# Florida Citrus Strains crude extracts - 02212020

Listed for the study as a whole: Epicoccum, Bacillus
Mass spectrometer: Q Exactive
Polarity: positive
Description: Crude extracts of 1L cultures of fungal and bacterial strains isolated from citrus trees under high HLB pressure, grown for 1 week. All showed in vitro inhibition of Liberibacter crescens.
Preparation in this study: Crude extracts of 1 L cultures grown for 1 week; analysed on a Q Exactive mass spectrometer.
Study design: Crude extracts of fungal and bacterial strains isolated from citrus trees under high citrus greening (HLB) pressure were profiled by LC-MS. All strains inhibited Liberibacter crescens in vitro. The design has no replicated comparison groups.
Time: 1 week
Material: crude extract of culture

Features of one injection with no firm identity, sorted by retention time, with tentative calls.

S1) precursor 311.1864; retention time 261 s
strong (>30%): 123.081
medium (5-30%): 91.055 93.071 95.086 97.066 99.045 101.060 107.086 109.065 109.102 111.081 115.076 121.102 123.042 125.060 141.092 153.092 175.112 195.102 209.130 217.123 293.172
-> Best ion formula, uncertain: C17H27O5+. The call may need more than this one scan. Confidence 0.68.
Peak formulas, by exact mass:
- m/z 91.055 C7H7+
- m/z 93.071 C7H9+
- m/z 95.086 C7H11+
- m/z 97.066 C6H9O+
- m/z 99.045 C5H7O2+
- m/z 101.060 C5H9O2+
- m/z 107.086 C8H11+
- m/z 109.065 C7H9O+
- m/z 109.102 C8H13+
- m/z 111.081 C7H11O+
- m/z 115.076 C6H11O2+ loss of C11H16O3
- m/z 121.102 C9H13+ loss of C8H14O5
- m/z 123.081 C8H11O+ loss of C9H16O4
- m/z 125.060 C7H9O2+ loss of C10H18O3
- m/z 141.092 C8H13O2+ loss of C9H14O3
- m/z 153.092 C9H13O2+ loss of C8H14O3
- m/z 175.112 C12H15O+ loss of C5H12O4
- m/z 195.102 C11H15O3+ loss of C6H12O2
- m/z 217.123 C14H17O2+ loss of C3H10O3

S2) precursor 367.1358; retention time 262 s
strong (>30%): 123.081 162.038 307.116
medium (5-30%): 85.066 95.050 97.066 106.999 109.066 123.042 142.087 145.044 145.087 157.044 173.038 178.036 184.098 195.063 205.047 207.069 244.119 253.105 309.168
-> Neutral losses: C2H4O2 to 307.116. Low-mass fragments fit 145.087 C7H13O3+, 142.087 C7H12NO2+, 123.081 C8H11O+, 109.066 C7H9O+, 97.066 C6H9O+, 95.050 C6H7O+, 85.066 C5H9O+. Tentative formulas, best first: C14H27N2O5S2+, score 0.14.

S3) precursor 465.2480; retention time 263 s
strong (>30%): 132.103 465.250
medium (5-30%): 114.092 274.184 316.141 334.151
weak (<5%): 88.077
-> Low-mass fragments fit 132.103 C6H14NO2+, 114.092 C6H12NO+.

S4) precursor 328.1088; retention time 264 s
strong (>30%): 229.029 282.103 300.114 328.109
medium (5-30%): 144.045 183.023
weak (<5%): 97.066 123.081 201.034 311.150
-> Ion C20H14N3O2+, likely [M+H]+ of C20H13N3O2; structure open. Confidence 0.85.
Chance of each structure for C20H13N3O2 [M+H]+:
- 1-(1H-indol-3-yl)-9H-pyrido[3,4-b]indole-3-carboxylic acid, O=C(O)c1cc2c([nH]c3ccccc32)c(-c2c[nH]c3ccccc23)n1: 0.48
- 1,3-bis(1H-indol-3-yl)pyrrole-2,5-dione, O=C1C=C(c2c[nH]c3ccccc23)C(=O)N1c1c[nH]c2ccccc12: 0.13
- Bisindolylmaleimide, O=C1N=C(O)C(c2c[nH]c3ccccc23)=C1c1c[nH]c2ccccc12: 0.08
- 1-(1H-indol-5-yl)-9H-pyrido[3,4-b]indole-3-carboxylic acid, O=C(O)c1cc2c([nH]c3ccccc32)c(-c2ccc3[nH]ccc3c2)n1: 0.06
- something else: 0.25
Peak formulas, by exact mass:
- m/z 144.045 C9H6NO+ loss of C11H8N2O
- m/z 282.103 C19H12N3+ loss of CH2O2
- m/z 300.114 C19H14N3O+ loss of CO
- m/z 328.109 precursor

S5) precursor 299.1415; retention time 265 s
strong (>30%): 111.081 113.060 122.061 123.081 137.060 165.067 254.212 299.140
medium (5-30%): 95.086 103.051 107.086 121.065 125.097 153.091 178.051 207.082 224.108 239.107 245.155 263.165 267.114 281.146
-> Neutral losses: HCl to 263.165. Low-mass fragments fit 125.097 C8H13O+, 123.081 C8H11O+, 122.061 C7H8NO+, 121.065 C8H9O+, 113.060 C6H9O2+, 111.081 C7H11O+, 107.086 C8H11+, 103.051 C3H7N2O2+, 95.086 C7H11+.

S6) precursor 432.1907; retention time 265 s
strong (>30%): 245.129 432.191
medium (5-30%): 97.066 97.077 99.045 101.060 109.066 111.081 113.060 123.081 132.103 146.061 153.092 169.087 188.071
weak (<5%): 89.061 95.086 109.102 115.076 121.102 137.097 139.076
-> Low-mass fragments fit 132.103 C6H14NO2+, 123.081 C8H11O+, 113.060 C6H9O2+, 111.081 C7H11O+, 109.066 C7H9O+, 101.060 C5H9O2+, 99.045 C5H7O2+, 97.077 C5H9N2+, 97.066 C6H9O+. Tentative formulas, best first: C23H27N3NaO4+, score 0.11.

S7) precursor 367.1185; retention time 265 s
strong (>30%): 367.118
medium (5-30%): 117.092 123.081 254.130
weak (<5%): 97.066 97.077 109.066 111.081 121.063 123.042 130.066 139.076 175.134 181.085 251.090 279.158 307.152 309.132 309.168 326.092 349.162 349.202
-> Best ion formula, uncertain: C21H19O6+. The call may need more than this one scan.

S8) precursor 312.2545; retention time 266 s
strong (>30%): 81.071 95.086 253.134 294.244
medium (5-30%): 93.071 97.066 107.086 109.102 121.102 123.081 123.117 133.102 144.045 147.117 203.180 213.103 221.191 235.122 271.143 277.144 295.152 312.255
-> Best ion formula, uncertain: C18H34NO3+. Confidence 0.88.
Peak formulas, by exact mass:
- m/z 81.071 C6H9+
- m/z 93.071 C7H9+
- m/z 95.086 C7H11+
- m/z 97.066 C6H9O+
- m/z 107.086 C8H11+
- m/z 109.102 C8H13+
- m/z 121.102 C9H13+ loss of C9H21NO3
- m/z 123.081 C8H11O+ loss of C10H23NO2
- m/z 123.117 C9H15+ loss of C9H19NO3
- m/z 133.102 C10H13+ loss of C8H21NO3
- m/z 147.117 C11H15+ loss of C7H19NO3
- m/z 203.180 C15H23+ loss of C3H11NO3
- m/z 221.191 C15H25O+ loss of C3H9NO2
- m/z 294.244 C18H32NO2+ loss of H2O
- m/z 312.255 precursor

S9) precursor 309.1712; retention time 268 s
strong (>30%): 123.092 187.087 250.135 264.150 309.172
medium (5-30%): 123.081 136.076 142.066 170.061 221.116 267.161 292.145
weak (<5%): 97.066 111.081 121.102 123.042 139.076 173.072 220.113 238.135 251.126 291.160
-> Neutral losses: NH3 to 292.145, CH3NO to 264.150. Tentative formulas, best first: C18H21N4O+, score 0.62. Top candidate: [M+H]+ of C18H20N4O. Under C18H21N4O+: main product ions: 292.145 C18H18N3O+, 267.161 C16H19N4+, 264.150 C17H18N3+, 250.135 C16H16N3+, 187.087 C11H11N2O+, 170.061 C11H8NO+, 142.066 C10H8N+, 136.076 C8H10NO+, 123.092 C7H11N2+, 123.081 C8H11O+, 97.066 C6H9O+.

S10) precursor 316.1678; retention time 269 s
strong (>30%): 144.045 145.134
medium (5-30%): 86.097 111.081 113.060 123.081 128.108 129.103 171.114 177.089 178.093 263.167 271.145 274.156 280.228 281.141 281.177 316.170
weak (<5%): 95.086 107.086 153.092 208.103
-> Low-mass fragments fit 171.114 C8H15N2O2+, 145.134 C7H17N2O+, 129.103 C6H13N2O+, 128.108 C7H14NO+, 123.081 C8H11O+, 113.060 C6H9O2+, 111.081 C7H11O+, 86.097 C5H12N+.

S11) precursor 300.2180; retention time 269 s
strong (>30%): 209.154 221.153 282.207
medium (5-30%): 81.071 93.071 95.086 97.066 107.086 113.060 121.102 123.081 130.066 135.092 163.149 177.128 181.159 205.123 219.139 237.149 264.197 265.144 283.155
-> Best ion formula, uncertain: C16H30NO4+. Confidence 0.87.
Peak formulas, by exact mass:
- m/z 81.071 C6H9+
- m/z 93.071 C7H9+
- m/z 95.086 C7H11+
- m/z 97.066 C6H9O+
- m/z 107.086 C8H11+ loss of C8H19NO4
- m/z 113.060 C6H9O2+ loss of C10H21NO2
- m/z 121.102 C9H13+ loss of C7H17NO4
- m/z 123.081 C8H11O+ loss of C8H19NO3
- m/z 130.066 C9H8N+ loss of C7H22O4
- m/z 163.149 C12H19+ loss of C4H11NO4
- m/z 181.159 C12H21O+ loss of C4H9NO3
- m/z 205.123 C13H17O2+ loss of C3H13NO2
- m/z 209.154 C13H21O2+ loss of C3H9NO2
- m/z 219.139 C14H19O2+ loss of C2H11NO2
- m/z 237.149 C14H21O3+ loss of C2H9NO
- m/z 264.197 C16H26NO2+ loss of 2 H2O
- m/z 282.207 C16H28NO3+ loss of H2O

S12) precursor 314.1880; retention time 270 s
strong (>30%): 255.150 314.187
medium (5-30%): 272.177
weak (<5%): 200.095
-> Ion C18H24N3O2+, likely [M+H]+ of C18H23N3O2; structure open. Confidence 0.86.
Peak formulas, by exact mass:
- m/z 255.150 C16H19N2O+ loss of C2H5NO
- m/z 272.177 C16H22N3O+ loss of C2H2O
- m/z 314.187 precursor

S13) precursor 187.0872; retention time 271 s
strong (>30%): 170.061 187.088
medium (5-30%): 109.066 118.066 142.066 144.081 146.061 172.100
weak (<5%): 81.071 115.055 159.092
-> Composition C11H11N2O+; not identified further. This scan alone may not settle the call. Confidence 0.98.
Peak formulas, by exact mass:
- m/z 109.066 C7H9O+ loss of C4H2N2
- m/z 115.055 C9H7+ loss of C2H4N2O
- m/z 118.066 C8H8N+ loss of C3H3NO
- m/z 142.066 C10H8N+ loss of CH3NO
- m/z 144.081 C10H10N+ loss of HNCO
- m/z 146.061 C9H8NO+ loss of C2H3N
- m/z 170.061 C11H8NO+ loss of NH3
- m/z 187.088 precursor

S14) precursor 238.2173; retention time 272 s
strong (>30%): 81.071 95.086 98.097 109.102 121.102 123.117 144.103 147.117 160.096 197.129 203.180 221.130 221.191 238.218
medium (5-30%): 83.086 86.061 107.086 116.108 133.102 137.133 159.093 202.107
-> Composition C15H28NO+; not identified further. Confidence 0.91.
Peak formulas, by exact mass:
- m/z 81.071 C6H9+ loss of C9H19NO
- m/z 83.086 C6H11+ loss of C9H17NO
- m/z 86.061 C4H8NO+ loss of C11H20
- m/z 95.086 C7H11+ loss of C8H17NO
- m/z 98.097 C6H12N+ loss of C9H16O
- m/z 107.086 C8H11+ loss of C7H17NO
- m/z 109.102 C8H13+ loss of C7H15NO
- m/z 116.108 C6H14NO+ loss of C9H14
- m/z 121.102 C9H13+ loss of C6H15NO
- m/z 123.117 C9H15+ loss of C6H13NO
- m/z 137.133 C10H17+ loss of C5H11NO
- m/z 203.180 C15H23+ loss of H2O + NH3
- m/z 221.191 C15H25O+ loss of NH3
- m/z 238.218 precursor

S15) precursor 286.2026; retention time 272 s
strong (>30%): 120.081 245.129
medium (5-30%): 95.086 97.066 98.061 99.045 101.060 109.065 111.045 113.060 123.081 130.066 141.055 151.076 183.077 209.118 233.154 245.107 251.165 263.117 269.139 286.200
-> Best ion formula, uncertain: C15H28NO4+. This scan alone may not settle the call. Confidence 0.87.
Peak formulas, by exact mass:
- m/z 95.086 C7H11+ loss of C8H17NO4
- m/z 97.066 C6H9O+ loss of C9H19NO3
- m/z 99.045 C5H7O2+ loss of C10H21NO2
- m/z 101.060 C5H9O2+ loss of C10H19NO2
- m/z 109.065 C7H9O+ loss of C8H19NO3
- m/z 111.045 C6H7O2+ loss of C9H21NO2
- m/z 113.060 C6H9O2+ loss of C9H19NO2
- m/z 123.081 C8H11O+ loss of C7H17NO3
- m/z 141.055 C7H9O3+ loss of C8H19NO
- m/z 151.076 C9H11O2+ loss of C6H17NO2
- m/z 209.118 C12H17O3+ loss of C3H11NO
- m/z 233.154 C15H21O2+ loss of 2 H2O + NH3
- m/z 251.165 C15H23O3+ loss of H2O + NH3
- m/z 286.200 precursor

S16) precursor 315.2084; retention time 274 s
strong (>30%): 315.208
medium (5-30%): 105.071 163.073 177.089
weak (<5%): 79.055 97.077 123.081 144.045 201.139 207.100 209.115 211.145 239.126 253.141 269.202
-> Best ion formula, uncertain: C19H27N2O2+.

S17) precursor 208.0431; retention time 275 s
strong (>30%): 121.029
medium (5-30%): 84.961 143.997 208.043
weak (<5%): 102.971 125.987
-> Best ion formula, uncertain: C10H10NO2S+. Confidence 0.54.
Peak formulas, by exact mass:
- m/z 121.029 C7H5O2+ loss of C3H5NS
- m/z 208.043 precursor

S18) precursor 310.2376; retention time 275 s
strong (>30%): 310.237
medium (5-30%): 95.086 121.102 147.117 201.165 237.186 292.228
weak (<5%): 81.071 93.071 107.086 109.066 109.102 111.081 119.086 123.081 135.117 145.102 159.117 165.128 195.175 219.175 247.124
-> Neutral losses: H2O to 292.228, C3H9NO2 to 219.175. Tentative formulas, best first: C18H32NO3+, score 0.85. Top candidate: [M+H]+ of C18H31NO3. Under C18H32NO3+: main product ions: 292.228 C18H30NO2+, 237.186 C15H25O2+, 219.175 C15H23O+, 201.165 C15H21+, 195.175 C13H23O+, 165.128 C11H17O+, 159.117 C12H15+, 147.117 C11H15+, 145.102 C11H13+, 135.117 C10H15+, 123.081 C8H11O+, 121.102 C9H13+, 119.086 C9H11+, 111.081 C7H11O+, 109.102 C8H13+, 109.066 C7H9O+, 107.086 C8H11+, 95.086 C7H11+, 93.071 C7H9+, 81.071 C6H9+.

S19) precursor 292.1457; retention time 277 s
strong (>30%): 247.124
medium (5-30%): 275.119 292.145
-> Best ion formula, uncertain: C18H18N3O+. This ion alone may not settle the call. Confidence 0.79.
Peak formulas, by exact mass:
- m/z 247.124 C17H15N2+ loss of CH3NO
- m/z 275.119 C18H15N2O+ loss of NH3
- m/z 292.145 precursor

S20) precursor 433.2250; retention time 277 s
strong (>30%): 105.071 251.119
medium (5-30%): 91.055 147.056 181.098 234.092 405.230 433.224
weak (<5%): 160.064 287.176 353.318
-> Best ion formula, uncertain: C25H29N4O3+. Confidence 0.75.
Peak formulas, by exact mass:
- m/z 91.055 C7H7+
- m/z 105.071 C8H9+
- m/z 147.056 C8H7N2O+
- m/z 181.098 C9H13N2O2+
- m/z 234.092 C16H12NO+ loss of C9H17N3O2
- m/z 251.119 C16H15N2O+ loss of C9H14N2O2
- m/z 405.230 C24H29N4O2+ loss of CO
- m/z 433.224 precursor

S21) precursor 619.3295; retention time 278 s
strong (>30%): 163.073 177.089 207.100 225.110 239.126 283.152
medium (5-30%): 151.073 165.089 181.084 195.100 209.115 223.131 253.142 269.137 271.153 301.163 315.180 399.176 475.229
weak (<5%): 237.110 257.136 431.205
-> Not annotated.

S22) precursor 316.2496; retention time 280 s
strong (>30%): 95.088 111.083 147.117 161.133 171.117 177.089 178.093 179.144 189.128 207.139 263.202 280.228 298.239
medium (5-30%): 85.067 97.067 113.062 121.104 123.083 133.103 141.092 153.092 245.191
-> Composition C17H34NO4+; not identified further. Much of the strong signal is not assigned to this ion.
